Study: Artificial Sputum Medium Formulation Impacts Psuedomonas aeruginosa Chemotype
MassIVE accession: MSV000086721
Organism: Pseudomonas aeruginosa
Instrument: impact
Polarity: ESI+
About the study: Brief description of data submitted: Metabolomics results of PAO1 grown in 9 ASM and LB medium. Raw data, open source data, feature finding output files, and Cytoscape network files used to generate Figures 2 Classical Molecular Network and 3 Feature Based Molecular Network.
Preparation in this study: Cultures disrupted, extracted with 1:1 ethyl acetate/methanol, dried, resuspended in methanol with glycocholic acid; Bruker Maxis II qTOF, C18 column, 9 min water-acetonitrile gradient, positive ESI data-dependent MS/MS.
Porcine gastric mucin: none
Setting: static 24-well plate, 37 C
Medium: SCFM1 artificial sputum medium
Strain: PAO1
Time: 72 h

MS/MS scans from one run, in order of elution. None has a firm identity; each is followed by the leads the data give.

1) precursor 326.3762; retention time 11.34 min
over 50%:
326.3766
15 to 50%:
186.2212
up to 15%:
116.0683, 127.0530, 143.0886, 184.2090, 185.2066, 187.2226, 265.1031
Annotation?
Tentatively Didecyl-dimethylammonium, CCCCCCCCCC[N+](C)(C)CCCCCCCCCC or a related isomer (C22H48N, [M]+). Likely class: Organonitrogen compounds. A better scan would help confirm this.
Assigned peaks: 186.2212 C12H28N+; 326.3766 precursor
Ranked candidates for C22H48N [M]+: Didecyl-dimethylammonium, CCCCCCCCCC[N+](C)(C)CCCCCCCCCC, p=58%; decyl-dimethyl-(8-methylnonyl)azanium, CCCCCCCCCC[N+](C)(C)CCCCCCCC(C)C, p=4%; other, p=38%

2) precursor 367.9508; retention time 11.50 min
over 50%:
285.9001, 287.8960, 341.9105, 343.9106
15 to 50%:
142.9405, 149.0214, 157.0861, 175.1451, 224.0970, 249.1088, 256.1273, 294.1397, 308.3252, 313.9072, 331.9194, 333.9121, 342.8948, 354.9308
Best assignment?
Likely inorganic or metal-containing ion.

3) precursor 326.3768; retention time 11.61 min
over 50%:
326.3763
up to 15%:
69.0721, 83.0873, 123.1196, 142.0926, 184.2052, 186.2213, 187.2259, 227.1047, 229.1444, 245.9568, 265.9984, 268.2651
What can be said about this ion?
Likely Didecyl-dimethylammonium, CCCCCCCCCC[N+](C)(C)CCCCCCCCCC or a close isomer (C22H48N, [M]+).

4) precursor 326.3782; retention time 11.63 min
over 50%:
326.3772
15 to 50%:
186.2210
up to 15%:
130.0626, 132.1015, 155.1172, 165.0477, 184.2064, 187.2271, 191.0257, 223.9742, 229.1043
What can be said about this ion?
Tentatively Didecyl-dimethylammonium, CCCCCCCCCC[N+](C)(C)CCCCCCCCCC or a related isomer (C22H48N, [M]+).
Assigned peaks: 186.2210 C12H28N+; 326.3772 precursor
Ranked candidates for C22H48N [M]+: Didecyl-dimethylammonium, CCCCCCCCCC[N+](C)(C)CCCCCCCCCC, p=55%; other, p=45%

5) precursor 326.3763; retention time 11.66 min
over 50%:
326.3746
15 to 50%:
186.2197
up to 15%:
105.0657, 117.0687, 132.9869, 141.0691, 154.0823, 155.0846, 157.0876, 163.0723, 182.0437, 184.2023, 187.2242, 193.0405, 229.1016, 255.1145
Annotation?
Likely Didecyl-dimethylammonium, CCCCCCCCCC[N+](C)(C)CCCCCCCCCC or a close isomer (C22H48N, [M]+). Likely class: Organonitrogen compounds.
Assigned peaks: 186.2197 C12H28N+; 326.3746 precursor
Ranked candidates for C22H48N [M]+: Didecyl-dimethylammonium, CCCCCCCCCC[N+](C)(C)CCCCCCCCCC, p=34%; other, p=66%

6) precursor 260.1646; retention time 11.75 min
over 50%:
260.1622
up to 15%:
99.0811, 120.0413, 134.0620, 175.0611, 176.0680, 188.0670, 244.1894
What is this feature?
Tentative composition C16H22NO2+.

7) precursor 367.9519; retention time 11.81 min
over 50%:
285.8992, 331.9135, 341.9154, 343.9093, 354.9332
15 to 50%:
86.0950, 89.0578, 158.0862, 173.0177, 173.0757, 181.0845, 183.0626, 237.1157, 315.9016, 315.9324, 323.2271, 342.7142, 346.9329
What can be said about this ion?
Likely inorganic or metal-containing ion. A better scan would help confirm this.

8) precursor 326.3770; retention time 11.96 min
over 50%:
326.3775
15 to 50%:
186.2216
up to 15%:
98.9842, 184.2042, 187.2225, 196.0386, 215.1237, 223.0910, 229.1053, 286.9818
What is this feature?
Composition C22H48N+; not identified further. A better scan would help confirm this.

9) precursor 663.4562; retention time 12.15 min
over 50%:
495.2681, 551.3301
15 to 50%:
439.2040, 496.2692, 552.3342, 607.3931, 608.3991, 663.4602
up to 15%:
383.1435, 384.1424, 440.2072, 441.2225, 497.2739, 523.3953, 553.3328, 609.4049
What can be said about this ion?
Losses from the precursor: C4H8 to 607.3931. Candidate ion formulas, none certain: C37H63N2O8+ 0.13.

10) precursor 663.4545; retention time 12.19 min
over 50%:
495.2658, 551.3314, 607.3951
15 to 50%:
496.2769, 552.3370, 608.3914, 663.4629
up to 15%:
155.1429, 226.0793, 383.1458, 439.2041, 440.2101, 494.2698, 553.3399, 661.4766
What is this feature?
Composition C42H64O4P+; not identified further. A better scan would help confirm this.

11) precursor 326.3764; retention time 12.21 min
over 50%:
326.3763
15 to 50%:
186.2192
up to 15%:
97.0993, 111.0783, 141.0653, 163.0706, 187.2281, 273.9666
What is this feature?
Tentatively Didecyl-dimethylammonium, CCCCCCCCCC[N+](C)(C)CCCCCCCCCC or a related isomer (C22H48N, [M]+).

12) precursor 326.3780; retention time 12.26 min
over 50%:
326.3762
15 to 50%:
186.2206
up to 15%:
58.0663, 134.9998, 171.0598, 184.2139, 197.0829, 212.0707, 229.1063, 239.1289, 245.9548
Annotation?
Tentatively Didecyl-dimethylammonium, CCCCCCCCCC[N+](C)(C)CCCCCCCCCC or a related isomer (C22H48N, [M]+). Likely class: Organonitrogen compounds.
Assigned peaks: 186.2206 C12H28N+; 326.3762 precursor
Ranked candidates for C22H48N [M]+: Didecyl-dimethylammonium, CCCCCCCCCC[N+](C)(C)CCCCCCCCCC, p=62%; other, p=38%

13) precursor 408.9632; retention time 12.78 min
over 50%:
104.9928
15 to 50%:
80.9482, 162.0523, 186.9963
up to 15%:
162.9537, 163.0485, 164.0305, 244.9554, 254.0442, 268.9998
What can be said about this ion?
Likely salt cluster ion: C8H12O8ClNa6+.

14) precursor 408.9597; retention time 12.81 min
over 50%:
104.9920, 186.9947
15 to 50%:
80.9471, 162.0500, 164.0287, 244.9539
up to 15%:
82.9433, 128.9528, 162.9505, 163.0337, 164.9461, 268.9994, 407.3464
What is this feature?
Likely salt cluster ion: C8H12O8ClNa6+.

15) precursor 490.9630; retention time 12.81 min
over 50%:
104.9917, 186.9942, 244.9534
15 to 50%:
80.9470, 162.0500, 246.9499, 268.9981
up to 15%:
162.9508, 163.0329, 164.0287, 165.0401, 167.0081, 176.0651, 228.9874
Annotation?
Likely salt cluster ion: C10H15O10ClNa7+.

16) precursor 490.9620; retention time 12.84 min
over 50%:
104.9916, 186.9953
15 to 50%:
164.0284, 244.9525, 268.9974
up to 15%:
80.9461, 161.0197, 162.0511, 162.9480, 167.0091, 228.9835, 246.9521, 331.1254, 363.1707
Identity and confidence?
Likely salt cluster ion: C10H15O10ClNa7+.

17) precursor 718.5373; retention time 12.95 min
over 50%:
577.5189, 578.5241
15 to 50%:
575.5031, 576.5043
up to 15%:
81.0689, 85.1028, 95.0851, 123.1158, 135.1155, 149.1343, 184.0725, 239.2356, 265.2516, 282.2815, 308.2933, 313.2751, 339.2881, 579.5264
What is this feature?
Composition C39H77NO8P+; not identified further.

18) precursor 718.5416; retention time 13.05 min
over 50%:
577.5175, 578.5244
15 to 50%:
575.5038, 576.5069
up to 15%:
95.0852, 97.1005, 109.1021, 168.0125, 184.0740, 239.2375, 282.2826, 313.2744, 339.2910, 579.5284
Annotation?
Fragments with one fitting formula: 97.1005 C7H13+, 95.0852 C7H11+.

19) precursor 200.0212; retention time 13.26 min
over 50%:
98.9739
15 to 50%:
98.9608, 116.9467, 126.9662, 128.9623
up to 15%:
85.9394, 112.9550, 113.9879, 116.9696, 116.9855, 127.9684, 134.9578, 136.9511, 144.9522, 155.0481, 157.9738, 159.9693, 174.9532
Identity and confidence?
Likely inorganic or metal-containing ion.

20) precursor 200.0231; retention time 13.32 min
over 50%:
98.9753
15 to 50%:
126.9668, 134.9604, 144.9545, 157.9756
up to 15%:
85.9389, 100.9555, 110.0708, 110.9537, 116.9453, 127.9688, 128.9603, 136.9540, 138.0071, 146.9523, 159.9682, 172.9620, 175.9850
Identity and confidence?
Likely inorganic or metal-containing ion.

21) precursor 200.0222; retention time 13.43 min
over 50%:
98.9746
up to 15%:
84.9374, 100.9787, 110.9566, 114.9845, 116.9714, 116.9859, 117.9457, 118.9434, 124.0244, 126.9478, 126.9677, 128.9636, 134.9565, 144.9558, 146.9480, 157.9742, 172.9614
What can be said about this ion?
Likely inorganic or metal-containing ion.

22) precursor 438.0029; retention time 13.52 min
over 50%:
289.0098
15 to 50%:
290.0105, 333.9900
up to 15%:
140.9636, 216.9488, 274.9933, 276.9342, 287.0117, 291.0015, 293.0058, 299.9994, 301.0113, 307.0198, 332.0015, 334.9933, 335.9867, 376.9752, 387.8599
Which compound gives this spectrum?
Tentative composition C19H12Cl2F2N3OS+.
Assigned peaks: 274.9933 C11H7Cl2F2N2+; 332.0015 C17H9Cl2FNO+

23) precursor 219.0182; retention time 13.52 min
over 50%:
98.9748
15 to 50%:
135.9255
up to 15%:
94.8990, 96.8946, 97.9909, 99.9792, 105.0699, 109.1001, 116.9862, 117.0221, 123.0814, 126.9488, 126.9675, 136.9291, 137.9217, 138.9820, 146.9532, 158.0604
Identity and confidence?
Likely inorganic or metal-containing ion.

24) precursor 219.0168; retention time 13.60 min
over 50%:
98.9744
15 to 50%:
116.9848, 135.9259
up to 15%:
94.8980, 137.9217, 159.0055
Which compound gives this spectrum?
Likely inorganic or metal-containing ion.

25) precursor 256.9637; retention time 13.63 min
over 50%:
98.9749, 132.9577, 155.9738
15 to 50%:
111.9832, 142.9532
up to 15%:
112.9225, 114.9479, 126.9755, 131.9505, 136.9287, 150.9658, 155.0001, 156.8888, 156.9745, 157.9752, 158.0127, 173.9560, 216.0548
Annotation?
Likely inorganic or metal-containing ion.
